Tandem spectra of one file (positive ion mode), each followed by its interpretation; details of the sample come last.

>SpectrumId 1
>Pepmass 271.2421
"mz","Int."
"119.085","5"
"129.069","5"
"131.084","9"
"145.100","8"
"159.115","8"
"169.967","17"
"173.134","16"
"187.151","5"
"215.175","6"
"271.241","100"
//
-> Tentative composition C20H31+. Another ion of the same compound would help confirm this. RT 604 s.

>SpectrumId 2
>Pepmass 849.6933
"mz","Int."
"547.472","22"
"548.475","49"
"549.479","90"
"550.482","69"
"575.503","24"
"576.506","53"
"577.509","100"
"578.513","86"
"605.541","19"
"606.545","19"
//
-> Ion formula C53H94NaO6+; adduct and structure open. Another ion of the same compound would help confirm this. RT 608 s.

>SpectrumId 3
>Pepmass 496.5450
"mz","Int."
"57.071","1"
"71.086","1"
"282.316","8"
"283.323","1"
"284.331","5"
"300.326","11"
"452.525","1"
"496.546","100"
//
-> Likely formula C33H70NO ([M]+, ion C33H70NO+). RT 609 s.
Possible structures for C33H70NO [M]+ (probability): CCCCCCCCCCCCCCCC[N+](C)(CCO)CCCCCCCCCCCCCC (in silico), p=0.15 | 3-hydroxybutyl-methyl-di(tetradecyl)azanium, CCCCCCCCCCCCCC[N+](C)(CCCCCCCCCCCCCC)CCC(C)O, p=0.05 | CCCCCCCCCCCCCCCC[N+](C)(CCCCCCCCCCCCCC)C(C)O (in silico), p=0.04 | not listed, p=0.76
Fragment ions: 496.546 C33H70NO+ precursor | 300.326 C19H42NO+ (C14H28 lost) | 284.331 C19H42N+ | 282.316 C19H40N+ | 71.086 C5H11+

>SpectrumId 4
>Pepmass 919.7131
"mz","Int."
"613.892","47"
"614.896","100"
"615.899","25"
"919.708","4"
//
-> Tentative composition C57H100KO6+. Another ion of the same compound would help confirm this. Some main peaks are unassigned, so the spectrum may be mixed. RT 624 s.

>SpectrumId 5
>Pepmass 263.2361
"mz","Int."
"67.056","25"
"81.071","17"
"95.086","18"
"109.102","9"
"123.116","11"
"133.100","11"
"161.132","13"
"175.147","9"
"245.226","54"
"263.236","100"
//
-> Ion formula C18H31O+; adduct and structure open. Class: Fatty Acyls. RT 629 s.
Fragment ions: 263.236 C18H31O+ precursor | 245.226 C18H29+ (H2O lost) | 175.147 C13H19+ (C5H12O lost) | 161.132 C12H17+ (C6H14O lost) | 133.100 C10H13+ (C8H18O lost) | 123.116 C9H15+ (C9H16O lost) | 109.102 C8H13+ (C10H18O lost) | 95.086 C7H11+ (C11H20O lost) | 81.071 C6H9+ (C12H22O lost)

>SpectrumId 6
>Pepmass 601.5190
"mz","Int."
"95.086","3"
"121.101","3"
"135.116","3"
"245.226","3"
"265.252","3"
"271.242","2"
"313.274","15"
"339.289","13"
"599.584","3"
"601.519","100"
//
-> Likely formula C39H70O5 ([M+H-H2O]+, ion C39H69O4+). RT 630 s.
Fragment ions: 601.519 C39H69O4+ precursor | 339.289 C21H39O3+ | 313.274 C19H37O3+ | 271.242 C20H31+ | 265.252 C18H33O+ | 245.226 C18H29+ | 135.116 C10H15+ | 121.101 C9H13+ | 95.086 C7H11+

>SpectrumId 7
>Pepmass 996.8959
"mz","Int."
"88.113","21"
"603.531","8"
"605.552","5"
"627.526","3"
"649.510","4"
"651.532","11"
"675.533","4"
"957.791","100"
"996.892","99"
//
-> Tentative composition C64H118NO6+. A better scan would help confirm this. RT 636 s.

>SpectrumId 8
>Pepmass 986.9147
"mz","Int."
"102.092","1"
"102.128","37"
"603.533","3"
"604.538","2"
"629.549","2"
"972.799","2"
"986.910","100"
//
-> Tentative composition C63H120NO6+. RT 639 s.
Fragment ions: 986.910 C63H120NO6+ precursor | 629.549 C41H73O4+ | 603.533 C39H71O4+

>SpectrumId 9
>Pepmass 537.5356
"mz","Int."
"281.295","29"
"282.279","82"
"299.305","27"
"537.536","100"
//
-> Tentatively N-[2-(hexadecanoylamino)ethyl]hexadecanamide, CCCCCCCCCCCCCCCC(=O)NCCNC(=O)CCCCCCCCCCCCCCC or a related isomer (C34H68N2O2, [M+H]+). Class: Fatty Acyls. RT 645 s.
Possible structures for C34H68N2O2 [M+H]+ (probability): N-[2-(hexadecanoylamino)ethyl]hexadecanamide, CCCCCCCCCCCCCCCC(=O)NCCNC(=O)CCCCCCCCCCCCCCC, p=0.42 | 2-hexyl-N-[2-(2-hexyldecanoylamino)ethyl]decanamide, CCCCCCCCC(CCCCCC)C(=O)NCCNC(=O)C(CCCCCC)CCCCCCCC, p=0.04 | not listed, p=0.54
Fragment ions: 537.536 C34H69N2O2+ precursor | 299.305 C18H39N2O+ | 282.279 C18H36NO+ | 281.295 C18H37N2+

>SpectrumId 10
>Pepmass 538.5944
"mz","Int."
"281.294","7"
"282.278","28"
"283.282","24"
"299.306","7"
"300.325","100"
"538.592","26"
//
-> Tentative composition C36H76NO+. RT 647 s.
Fragment ions: 538.592 C36H76NO+ precursor | 300.325 C19H42NO+

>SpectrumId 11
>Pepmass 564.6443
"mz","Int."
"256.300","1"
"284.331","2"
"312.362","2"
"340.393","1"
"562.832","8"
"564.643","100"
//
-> Ion formula C39H82N+; adduct and structure open. RT 648 s.

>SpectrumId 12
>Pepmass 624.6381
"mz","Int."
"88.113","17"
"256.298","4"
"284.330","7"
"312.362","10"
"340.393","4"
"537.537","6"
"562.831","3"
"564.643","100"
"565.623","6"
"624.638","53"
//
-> Candidate ion formulas, none certain: C39H82N3O2+ 0.19. Low-mass fragments fit 88.113 C5H14N+. RT 648 s.

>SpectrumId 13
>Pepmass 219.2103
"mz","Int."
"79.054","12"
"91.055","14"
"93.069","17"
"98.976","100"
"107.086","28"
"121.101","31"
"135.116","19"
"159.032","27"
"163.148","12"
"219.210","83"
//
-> Tentative composition C16H27+. RT 657 s.

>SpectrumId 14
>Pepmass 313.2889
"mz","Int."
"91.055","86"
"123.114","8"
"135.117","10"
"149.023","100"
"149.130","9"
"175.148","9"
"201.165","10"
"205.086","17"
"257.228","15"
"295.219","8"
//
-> Losses from the precursor: C4H8 to 257.228. Low-mass fragments fit 135.117 C10H15+, 91.055 C7H7+. Possible markers: 91.055 (benzyl or tropylium). RT 658 s.

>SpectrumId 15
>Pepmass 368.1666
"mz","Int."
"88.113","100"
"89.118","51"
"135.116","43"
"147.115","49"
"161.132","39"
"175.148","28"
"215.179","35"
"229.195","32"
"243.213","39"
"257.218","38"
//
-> Low-mass fragments fit 135.116 C10H15+, 88.113 C5H14N+. RT 658 s.

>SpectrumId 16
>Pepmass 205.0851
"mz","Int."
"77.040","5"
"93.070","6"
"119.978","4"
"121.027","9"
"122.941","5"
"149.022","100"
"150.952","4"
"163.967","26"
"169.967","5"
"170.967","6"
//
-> [M+H-H2O]+ of C12H14O4; probably Monobutyl phthalate, CCCCOC(=O)c1ccccc1C(=O)O or a near isomer. Class: Benzene and substituted derivatives. RT 665 s.
Possible structures for C12H14O4 [M+H-H2O]+ (probability): Monobutyl phthalate, CCCCOC(=O)c1ccccc1C(=O)O, p=0.38 | not listed, p=0.62
Fragment ions: 149.022 C8H5O3+ (C4H8 lost) | 93.070 C7H9+ (C5H4O3 lost)

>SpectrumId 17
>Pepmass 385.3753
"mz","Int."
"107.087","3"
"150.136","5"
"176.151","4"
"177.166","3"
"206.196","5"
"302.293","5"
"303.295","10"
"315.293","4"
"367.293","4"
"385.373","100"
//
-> Low-mass fragments fit 107.087 C8H11+. RT 668 s.

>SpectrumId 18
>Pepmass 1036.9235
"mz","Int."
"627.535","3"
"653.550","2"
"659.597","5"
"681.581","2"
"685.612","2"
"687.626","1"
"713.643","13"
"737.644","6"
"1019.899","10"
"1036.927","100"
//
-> Tentative composition C67H122NO6+. RT 674 s.
Fragment ions: 1036.927 C67H122NO6+ precursor | 1019.899 C67H119O6+ (NH3 lost) | 737.644 C49H85O4+ | 713.643 C47H85O4+ | 687.626 C45H83O4+ | 685.612 C45H81O4+ | 681.581 C45H77O4+ | 659.597 C43H79O4+ | 653.550 C43H73O4+ | 627.535 C41H71O4+

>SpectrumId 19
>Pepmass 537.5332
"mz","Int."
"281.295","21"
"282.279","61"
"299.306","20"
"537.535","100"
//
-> Tentatively N-[2-(hexadecanoylamino)ethyl]hexadecanamide, CCCCCCCCCCCCCCCC(=O)NCCNC(=O)CCCCCCCCCCCCCCC or a related isomer (C34H68N2O2, [M+H]+). Class: Fatty Acyls. RT 686 s.
Possible structures for C34H68N2O2 [M+H]+ (probability): N-[2-(hexadecanoylamino)ethyl]hexadecanamide, CCCCCCCCCCCCCCCC(=O)NCCNC(=O)CCCCCCCCCCCCCCC, p=0.42 | 2-hexyl-N-[2-(2-hexyldecanoylamino)ethyl]decanamide, CCCCCCCCC(CCCCCC)C(=O)NCCNC(=O)C(CCCCCC)CCCCCCCC, p=0.04 | not listed, p=0.54
Fragment ions: 537.535 C34H69N2O2+ precursor | 299.306 C18H39N2O+ | 282.279 C18H36NO+ | 281.295 C18H37N2+

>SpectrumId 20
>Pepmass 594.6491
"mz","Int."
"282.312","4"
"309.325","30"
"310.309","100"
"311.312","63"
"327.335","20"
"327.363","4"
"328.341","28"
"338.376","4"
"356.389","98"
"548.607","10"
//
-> Tentative composition C40H84NO+. A better scan would help confirm this. RT 687 s.

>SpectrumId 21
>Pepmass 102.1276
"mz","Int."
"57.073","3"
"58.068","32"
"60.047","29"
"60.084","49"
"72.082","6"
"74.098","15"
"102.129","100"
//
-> Tentative composition C6H16N+. Some main peaks are unassigned, so the spectrum may be mixed. RT 688 s.

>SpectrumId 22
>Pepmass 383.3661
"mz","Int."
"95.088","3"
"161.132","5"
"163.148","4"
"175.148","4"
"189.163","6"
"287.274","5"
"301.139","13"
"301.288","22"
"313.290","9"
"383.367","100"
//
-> Tentative composition C28H47+. A better scan would help confirm this. RT 689 s.
Fragment ions: 383.367 C28H47+ precursor | 313.290 C23H37+ (C5H10 lost) | 301.288 C22H37+ (C6H10 lost) | 287.274 C21H35+ (C7H12 lost) | 189.163 C14H21+ (C14H26 lost) | 175.148 C13H19+ | 163.148 C12H19+ | 161.132 C12H17+

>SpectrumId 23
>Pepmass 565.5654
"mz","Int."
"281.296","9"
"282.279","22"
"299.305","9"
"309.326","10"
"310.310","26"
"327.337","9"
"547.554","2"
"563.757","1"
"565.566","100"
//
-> Tentatively N-[2-(hexadecanoylamino)ethyl]octadecanamide, CCCCCCCCCCCCCCCCCC(=O)NCCNC(=O)CCCCCCCCCCCCCCC or a related isomer (C36H72N2O2, [M+H]+). Class: Fatty Acyls. RT 689 s.
Possible structures for C36H72N2O2 [M+H]+ (probability): N-[2-(hexadecanoylamino)ethyl]octadecanamide, CCCCCCCCCCCCCCCCCC(=O)NCCNC(=O)CCCCCCCCCCCCCCC, p=0.43 | not listed, p=0.57
Fragment ions: 565.566 C36H73N2O2+ precursor | 547.554 C36H71N2O+ (H2O lost) | 327.337 C20H43N2O+ | 310.310 C20H40NO+ | 309.326 C20H41N2+ | 299.305 C18H39N2O+ | 282.279 C18H36NO+ | 281.296 C18H37N2+

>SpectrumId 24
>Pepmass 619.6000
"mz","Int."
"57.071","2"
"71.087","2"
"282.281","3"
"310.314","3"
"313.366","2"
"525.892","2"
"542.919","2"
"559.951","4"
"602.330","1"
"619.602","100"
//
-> Reads as inorganic or metal-containing ion. A better scan would help confirm this. RT 689 s.

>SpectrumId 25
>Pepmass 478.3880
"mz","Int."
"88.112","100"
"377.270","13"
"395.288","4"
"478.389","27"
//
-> Tentative composition C29H52NO4+. Class: Steroids and steroid derivatives. RT 696 s.
Fragment ions: 478.389 C29H52NO4+ precursor | 377.270 C23H37O4+ (C6H15N lost) | 88.112 C5H14N+

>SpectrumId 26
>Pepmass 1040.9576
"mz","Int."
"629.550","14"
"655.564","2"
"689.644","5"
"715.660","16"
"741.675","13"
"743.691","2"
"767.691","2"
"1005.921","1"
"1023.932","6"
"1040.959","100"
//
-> Likely formula C67H122O6 ([M+NH4]+, ion C67H126NO6+). RT 698 s.
Fragment ions: 1040.959 C67H126NO6+ precursor | 1023.932 C67H123O6+ (NH3 lost) | 1005.921 C67H121O5+ (H2O + NH3 lost) | 767.691 C51H91O4+ | 743.691 C49H91O4+ | 741.675 C49H89O4+ | 715.660 C47H87O4+ | 689.644 C45H85O4+ | 655.564 C43H75O4+ | 629.550 C41H73O4+

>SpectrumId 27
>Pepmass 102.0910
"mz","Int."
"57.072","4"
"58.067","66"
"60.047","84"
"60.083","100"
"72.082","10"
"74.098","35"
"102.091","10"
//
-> Tentative composition C5H12NO+. Some main peaks are unassigned, so the spectrum may be mixed. RT 703 s.

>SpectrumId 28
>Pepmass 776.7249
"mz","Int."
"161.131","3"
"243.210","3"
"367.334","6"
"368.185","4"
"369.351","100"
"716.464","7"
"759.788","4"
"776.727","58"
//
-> Tentative composition C53H94NO2+. Class: Steroids and steroid derivatives. RT 705 s.
Fragment ions: 776.727 C53H94NO2+ precursor | 369.351 C27H45+ | 367.334 C27H43+

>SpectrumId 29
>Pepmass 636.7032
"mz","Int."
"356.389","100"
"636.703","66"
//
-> Tentative composition C43H90NO+. RT 707 s.
Fragment ions: 636.703 C43H90NO+ precursor | 356.389 C23H50NO+

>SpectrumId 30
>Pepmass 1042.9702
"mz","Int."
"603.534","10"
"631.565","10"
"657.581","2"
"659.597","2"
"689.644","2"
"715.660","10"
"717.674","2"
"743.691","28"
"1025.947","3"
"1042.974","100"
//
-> Tentative composition C67H128NO6+. RT 710 s.
Fragment ions: 1042.974 C67H128NO6+ precursor | 1025.947 C67H125O6+ (NH3 lost) | 743.691 C49H91O4+ | 717.674 C47H89O4+ | 715.660 C47H87O4+ | 689.644 C45H85O4+ | 659.597 C43H79O4+ | 657.581 C43H77O4+ | 631.565 C41H75O4+ | 603.534 C39H71O4+

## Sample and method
Species: Homo sapiens
Dose: 200 uM
Time: 24 h
Treatment: oleic acid
Genotype: empty vector
Strain: Huh7 Lok cell line
Method: QTOF positive mode
Material: cells
Medium: delipidated serum DMEM
Title: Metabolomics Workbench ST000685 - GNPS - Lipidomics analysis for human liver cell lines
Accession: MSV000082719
